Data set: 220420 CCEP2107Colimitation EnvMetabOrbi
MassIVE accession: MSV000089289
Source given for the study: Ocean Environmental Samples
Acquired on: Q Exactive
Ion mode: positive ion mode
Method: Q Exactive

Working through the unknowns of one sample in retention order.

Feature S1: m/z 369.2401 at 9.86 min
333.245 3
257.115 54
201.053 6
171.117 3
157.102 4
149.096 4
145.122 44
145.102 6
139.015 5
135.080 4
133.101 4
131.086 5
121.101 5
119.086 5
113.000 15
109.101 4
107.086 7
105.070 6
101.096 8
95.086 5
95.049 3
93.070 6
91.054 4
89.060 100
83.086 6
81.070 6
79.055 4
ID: Formula candidates: C17H38O6P+, score 0.28; C22H34NaO3+, score 0.21. Small ions: 145.122 C8H17O2+, 119.086 C9H11+, 107.086 C8H11+, 105.070 C8H9+, 101.096 C6H13O+, 95.086 C7H11+, 93.070 C7H9+, 89.060 C4H9O2+, 83.086 C6H11+, 81.070 C6H9+.

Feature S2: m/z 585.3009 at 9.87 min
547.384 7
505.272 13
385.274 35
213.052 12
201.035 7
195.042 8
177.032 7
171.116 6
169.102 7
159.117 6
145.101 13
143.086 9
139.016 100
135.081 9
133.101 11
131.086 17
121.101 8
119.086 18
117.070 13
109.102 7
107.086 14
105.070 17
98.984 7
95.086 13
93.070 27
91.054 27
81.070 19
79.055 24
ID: Small ions: 169.102 C13H13+, 159.117 C12H15+, 145.101 C11H13+, 143.086 C11H11+, 135.081 C9H11O+, 133.101 C10H13+, 131.086 C10H11+, 121.101 C9H13+, 119.086 C9H11+, 117.070 C9H9+, 109.102 C8H13+, 107.086 C8H11+, 105.070 C8H9+, 95.086 C7H11+, 93.070 C7H9+, 91.054 C7H7+, 81.070 C6H9+, 79.055 C6H7+.

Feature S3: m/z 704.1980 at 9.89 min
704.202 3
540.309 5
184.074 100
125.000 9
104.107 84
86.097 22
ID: Small ions: 104.107 C5H14NO+, 86.097 C5H12N+.

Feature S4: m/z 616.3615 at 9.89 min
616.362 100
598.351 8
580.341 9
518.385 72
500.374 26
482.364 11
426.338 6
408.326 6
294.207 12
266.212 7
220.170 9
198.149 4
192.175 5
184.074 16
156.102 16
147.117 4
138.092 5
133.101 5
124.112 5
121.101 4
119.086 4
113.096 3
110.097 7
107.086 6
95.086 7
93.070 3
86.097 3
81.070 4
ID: Formula candidates: C33H55KNO7+, score 0.24. Neutral losses: H2O to 598.351, 2 H2O to 580.341, H3PO4 to 518.385. Small ions: 156.102 C8H14NO2+, 147.117 C11H15+, 138.092 C8H12NO+, 133.101 C10H13+, 124.112 C8H14N+, 121.101 C9H13+, 119.086 C9H11+, 110.097 C7H12N+, 107.086 C8H11+, 95.086 C7H11+, 81.070 C6H9+.

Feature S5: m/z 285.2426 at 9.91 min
285.243 100 C17H33O3+ (precursor)
235.169 3
229.216 9 C14H29O2+ (C3H4O lost)
225.127 2
211.206 6 C14H27O+ (C3H6O2 lost)
189.164 2 C14H21+ (C3H12O3 lost)
183.117 5
169.086 8
150.063 25
149.060 19
141.091 3 C8H13O2+
137.133 3 C10H17+
123.117 7 C9H15+
119.086 2 C9H11+
111.117 5 C8H15+
109.101 15 C8H13+
109.065 4 C7H9O+
107.086 2 C8H11+
106.037 3
105.034 3
103.076 4 C5H11O2+
97.101 7 C7H13+
95.086 28 C7H11+
89.060 5
85.101 16 C6H13+
83.086 6 C6H11+
81.070 17 C6H9+
79.054 2 C6H7+
ID: A weak lead: MG 14:0, C17H34O4, [M+H-H2O]+.

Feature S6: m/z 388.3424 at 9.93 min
388.343 69 C22H46NO4+ (precursor)
335.258 5
283.264 80 C18H35O2+
237.149 7
169.122 8 C10H17O2+
150.113 4
141.091 45 C8H13O2+
132.102 100 C6H14NO2+
114.091 12 C6H12NO+
99.044 4 C5H7O2+
95.086 5 C7H11+
88.076 7 C4H10NO+
ID: Tentatively 2-[bis(2-hydroxyethyl)amino]ethyl hexadecanoate, CCCCCCCCCCCCCCCC(=O)OCCN(CCO)CCO or a related isomer (C22H45NO4, [M+H]+). Class: Fatty Acyls.
Possible structures for C22H45NO4 [M+H]+ (probability): 2-[bis(2-hydroxyethyl)amino]ethyl hexadecanoate, CCCCCCCCCCCCCCCC(=O)OCCN(CCO)CCO: 0.43; none of these: 0.57

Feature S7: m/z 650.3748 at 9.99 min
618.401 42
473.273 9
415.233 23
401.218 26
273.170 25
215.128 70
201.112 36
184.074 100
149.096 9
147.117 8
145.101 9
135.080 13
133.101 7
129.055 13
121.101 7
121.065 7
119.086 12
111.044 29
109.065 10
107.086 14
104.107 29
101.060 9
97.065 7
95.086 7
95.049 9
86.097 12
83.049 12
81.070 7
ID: Small ions: 149.096 C10H13O+, 147.117 C11H15+, 145.101 C11H13+, 135.080 C9H11O+, 133.101 C10H13+, 129.055 C6H9O3+, 121.101 C9H13+, 121.065 C8H9O+, 119.086 C9H11+, 111.044 C6H7O2+, 109.065 C7H9O+, 107.086 C8H11+, 104.107 C5H14NO+, 101.060 C5H9O2+, 97.065 C6H9O+, 95.086 C7H11+, 95.049 C6H7O+, 86.097 C5H12N+, 83.049 C5H7O+, 81.070 C6H9+.

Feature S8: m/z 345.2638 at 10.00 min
328.191 89
309.243 55 C19H33O3+ (2 H2O lost)
295.227 35 C18H31O3+ (CH6O2 lost)
277.217 97 C18H29O2+ (CH8O3 lost)
203.107 24
185.117 26 C10H17O3+
185.096 32
165.128 32 C11H17O+
157.101 24 C12H13+
151.076 88 C9H11O2+
149.096 41 C10H13O+
147.117 36 C11H15+
139.112 44 C9H15O+
135.081 95 C9H11O+
133.101 28 C10H13+
123.081 77 C8H11O+
121.101 62 C9H13+
119.086 39 C9H11+
113.096 68 C7H13O+
109.101 26 C8H13+
107.086 51 C8H11+
105.070 32 C8H9+
100.076 100
95.086 95 C7H11+
93.070 38 C7H9+
85.101 56 C6H13+
81.070 54 C6H9+
79.055 24 C6H7+
ID: Likely formula C19H36O5 ([M+H]+, ion C19H37O5+). This scan alone may not settle the call.
